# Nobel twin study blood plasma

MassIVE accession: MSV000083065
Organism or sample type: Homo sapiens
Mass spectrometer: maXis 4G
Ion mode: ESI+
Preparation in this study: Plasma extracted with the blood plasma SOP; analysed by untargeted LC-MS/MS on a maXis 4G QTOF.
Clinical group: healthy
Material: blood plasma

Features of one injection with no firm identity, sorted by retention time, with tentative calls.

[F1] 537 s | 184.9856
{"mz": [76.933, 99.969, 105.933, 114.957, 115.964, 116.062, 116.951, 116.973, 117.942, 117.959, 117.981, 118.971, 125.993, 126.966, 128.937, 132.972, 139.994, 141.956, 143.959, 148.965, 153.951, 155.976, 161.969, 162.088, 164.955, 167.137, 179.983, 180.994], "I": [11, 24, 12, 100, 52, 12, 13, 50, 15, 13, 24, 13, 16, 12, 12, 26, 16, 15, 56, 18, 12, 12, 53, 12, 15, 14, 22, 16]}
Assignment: Likely inorganic or metal-containing ion. Confidence 0.65.

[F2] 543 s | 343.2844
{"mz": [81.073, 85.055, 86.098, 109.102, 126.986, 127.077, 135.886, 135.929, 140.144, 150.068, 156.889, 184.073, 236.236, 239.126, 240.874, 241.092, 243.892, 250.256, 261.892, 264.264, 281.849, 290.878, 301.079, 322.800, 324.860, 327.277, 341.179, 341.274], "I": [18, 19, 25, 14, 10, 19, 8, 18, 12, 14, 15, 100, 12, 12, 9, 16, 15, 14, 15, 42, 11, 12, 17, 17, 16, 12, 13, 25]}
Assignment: No confident formula. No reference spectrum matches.

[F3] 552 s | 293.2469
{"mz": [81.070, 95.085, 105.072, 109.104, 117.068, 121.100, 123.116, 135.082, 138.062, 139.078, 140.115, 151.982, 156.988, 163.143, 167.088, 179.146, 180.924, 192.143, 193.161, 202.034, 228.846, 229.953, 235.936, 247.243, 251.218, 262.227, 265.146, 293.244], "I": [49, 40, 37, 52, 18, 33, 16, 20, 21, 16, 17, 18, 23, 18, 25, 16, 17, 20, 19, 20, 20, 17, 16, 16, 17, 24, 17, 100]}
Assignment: No confident formula. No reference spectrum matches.

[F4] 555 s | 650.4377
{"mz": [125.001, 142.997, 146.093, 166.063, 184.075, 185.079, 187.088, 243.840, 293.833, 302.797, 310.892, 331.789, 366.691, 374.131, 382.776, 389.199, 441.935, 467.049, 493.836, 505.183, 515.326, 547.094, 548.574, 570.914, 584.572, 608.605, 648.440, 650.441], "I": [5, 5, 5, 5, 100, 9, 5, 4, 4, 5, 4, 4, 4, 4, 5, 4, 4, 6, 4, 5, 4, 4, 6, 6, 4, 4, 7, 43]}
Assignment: Likely the lipid PC 25:1;O (C33H64NO9P, [M+H]+). Confidence 0.75.
Peak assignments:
650.441 C33H65NO9P+ (precursor)
184.075 C12H10NO+
166.063 C5H13NO3P+
142.997 C5H3O5+

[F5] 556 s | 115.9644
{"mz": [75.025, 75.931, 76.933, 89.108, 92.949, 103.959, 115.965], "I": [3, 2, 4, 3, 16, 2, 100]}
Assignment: Likely inorganic or metal-containing ion. Confidence 0.80.

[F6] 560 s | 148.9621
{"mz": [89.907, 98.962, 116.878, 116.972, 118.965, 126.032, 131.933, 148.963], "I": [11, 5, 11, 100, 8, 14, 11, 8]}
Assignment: Likely inorganic or metal-containing ion. Confidence 0.65.

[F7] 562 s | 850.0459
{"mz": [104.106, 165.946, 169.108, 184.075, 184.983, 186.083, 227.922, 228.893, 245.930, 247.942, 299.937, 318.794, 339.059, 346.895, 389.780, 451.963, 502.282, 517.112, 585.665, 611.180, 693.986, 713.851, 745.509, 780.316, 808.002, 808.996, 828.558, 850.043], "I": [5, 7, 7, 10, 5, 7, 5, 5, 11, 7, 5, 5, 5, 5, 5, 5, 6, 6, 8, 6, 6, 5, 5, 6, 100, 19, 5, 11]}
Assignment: Precursor loses C3H6 to 808.002. No confident formula. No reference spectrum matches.

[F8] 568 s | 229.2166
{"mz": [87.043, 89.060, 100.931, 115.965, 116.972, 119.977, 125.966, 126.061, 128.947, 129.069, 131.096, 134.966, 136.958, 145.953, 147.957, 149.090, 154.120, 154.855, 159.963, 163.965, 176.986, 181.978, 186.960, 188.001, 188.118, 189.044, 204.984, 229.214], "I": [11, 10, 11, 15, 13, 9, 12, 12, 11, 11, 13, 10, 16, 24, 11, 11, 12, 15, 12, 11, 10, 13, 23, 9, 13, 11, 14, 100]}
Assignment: No confident formula. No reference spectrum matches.

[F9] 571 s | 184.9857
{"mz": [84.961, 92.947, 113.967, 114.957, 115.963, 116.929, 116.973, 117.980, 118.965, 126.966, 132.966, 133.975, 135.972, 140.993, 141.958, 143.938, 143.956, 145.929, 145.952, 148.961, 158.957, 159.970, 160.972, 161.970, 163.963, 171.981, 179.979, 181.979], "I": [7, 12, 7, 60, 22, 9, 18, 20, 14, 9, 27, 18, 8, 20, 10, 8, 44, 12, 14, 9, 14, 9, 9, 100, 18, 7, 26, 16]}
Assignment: Likely inorganic or metal-containing ion. Confidence 0.80.

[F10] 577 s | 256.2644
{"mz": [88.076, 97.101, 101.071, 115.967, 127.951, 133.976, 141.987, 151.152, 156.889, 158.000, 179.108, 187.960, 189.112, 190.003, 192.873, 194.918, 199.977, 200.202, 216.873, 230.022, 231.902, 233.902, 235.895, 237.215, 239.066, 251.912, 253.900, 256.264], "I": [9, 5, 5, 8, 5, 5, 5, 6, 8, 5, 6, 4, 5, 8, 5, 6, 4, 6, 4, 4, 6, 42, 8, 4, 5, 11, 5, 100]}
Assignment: Tentative composition C16H34NO+. A better scan would help confirm this.

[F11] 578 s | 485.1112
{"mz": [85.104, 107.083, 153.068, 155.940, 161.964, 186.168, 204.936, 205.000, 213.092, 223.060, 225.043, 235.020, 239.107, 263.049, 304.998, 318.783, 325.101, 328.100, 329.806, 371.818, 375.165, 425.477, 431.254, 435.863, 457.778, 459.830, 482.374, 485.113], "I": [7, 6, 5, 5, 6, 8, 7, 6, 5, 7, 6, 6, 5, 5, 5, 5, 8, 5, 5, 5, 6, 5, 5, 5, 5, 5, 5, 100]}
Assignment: The ion is C23H21F3N2NaO3S+. This ion alone may not settle the call.

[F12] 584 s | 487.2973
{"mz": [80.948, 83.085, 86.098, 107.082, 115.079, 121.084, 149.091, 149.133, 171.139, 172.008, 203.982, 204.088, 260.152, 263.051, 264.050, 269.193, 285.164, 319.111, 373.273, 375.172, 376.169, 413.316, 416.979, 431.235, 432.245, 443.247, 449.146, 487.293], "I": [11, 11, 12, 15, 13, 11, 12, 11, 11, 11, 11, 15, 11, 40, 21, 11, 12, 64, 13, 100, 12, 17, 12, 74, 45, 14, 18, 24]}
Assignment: Tentative composition C29H44O4P+.

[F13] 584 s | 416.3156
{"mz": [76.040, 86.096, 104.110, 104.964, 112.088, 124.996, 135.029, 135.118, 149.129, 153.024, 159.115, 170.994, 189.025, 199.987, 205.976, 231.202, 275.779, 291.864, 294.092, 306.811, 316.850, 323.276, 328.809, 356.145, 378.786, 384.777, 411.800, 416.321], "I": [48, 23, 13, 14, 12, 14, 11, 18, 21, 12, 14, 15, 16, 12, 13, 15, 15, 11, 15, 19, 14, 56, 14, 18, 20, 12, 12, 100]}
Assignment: No confident formula. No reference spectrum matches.

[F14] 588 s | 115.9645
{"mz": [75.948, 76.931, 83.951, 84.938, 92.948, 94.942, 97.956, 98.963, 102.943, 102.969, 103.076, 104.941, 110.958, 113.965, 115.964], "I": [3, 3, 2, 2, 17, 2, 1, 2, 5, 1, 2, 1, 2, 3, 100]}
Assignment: Likely inorganic or metal-containing ion. Confidence 0.80.

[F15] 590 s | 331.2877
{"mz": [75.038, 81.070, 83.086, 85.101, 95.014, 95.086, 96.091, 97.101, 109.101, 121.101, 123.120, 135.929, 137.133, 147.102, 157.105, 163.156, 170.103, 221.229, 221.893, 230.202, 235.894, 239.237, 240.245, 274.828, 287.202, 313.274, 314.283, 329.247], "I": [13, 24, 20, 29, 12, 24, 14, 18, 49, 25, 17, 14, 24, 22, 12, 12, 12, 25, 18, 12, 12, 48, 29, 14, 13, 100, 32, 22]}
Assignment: No confident formula. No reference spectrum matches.

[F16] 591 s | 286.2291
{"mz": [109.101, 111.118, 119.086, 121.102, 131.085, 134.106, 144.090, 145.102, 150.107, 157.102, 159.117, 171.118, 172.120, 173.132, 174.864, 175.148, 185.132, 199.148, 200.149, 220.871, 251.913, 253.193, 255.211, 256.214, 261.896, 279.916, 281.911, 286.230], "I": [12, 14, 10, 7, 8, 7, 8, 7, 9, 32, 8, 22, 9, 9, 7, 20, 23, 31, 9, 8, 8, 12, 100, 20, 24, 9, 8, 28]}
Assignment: No confident formula. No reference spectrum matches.

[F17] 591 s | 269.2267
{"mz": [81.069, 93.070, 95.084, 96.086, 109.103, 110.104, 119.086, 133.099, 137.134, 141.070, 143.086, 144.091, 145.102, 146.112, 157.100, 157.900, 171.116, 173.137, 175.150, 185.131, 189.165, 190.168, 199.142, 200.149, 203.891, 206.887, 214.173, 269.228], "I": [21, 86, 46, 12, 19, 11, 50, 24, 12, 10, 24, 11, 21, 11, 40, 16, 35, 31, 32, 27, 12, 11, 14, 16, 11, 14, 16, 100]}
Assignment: Tentative composition C20H29+.

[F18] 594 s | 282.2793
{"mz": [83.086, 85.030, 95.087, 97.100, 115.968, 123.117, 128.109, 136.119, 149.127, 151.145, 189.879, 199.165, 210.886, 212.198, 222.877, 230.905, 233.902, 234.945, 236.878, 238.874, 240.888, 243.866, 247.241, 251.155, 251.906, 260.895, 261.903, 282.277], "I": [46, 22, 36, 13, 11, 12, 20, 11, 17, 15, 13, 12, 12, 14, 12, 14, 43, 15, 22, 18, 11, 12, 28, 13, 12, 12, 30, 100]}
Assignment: Precursor loses H2O + NH3 to 247.241. No confident formula. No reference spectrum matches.

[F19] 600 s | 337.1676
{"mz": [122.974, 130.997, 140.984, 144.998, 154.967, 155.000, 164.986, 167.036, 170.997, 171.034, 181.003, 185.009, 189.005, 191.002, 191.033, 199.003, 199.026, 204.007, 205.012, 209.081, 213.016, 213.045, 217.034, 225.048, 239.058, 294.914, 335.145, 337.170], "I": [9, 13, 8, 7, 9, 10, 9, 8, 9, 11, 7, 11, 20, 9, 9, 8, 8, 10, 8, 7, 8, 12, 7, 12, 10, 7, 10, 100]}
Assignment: Likely metal adduct ion. A better scan would help confirm this. Confidence 0.86.
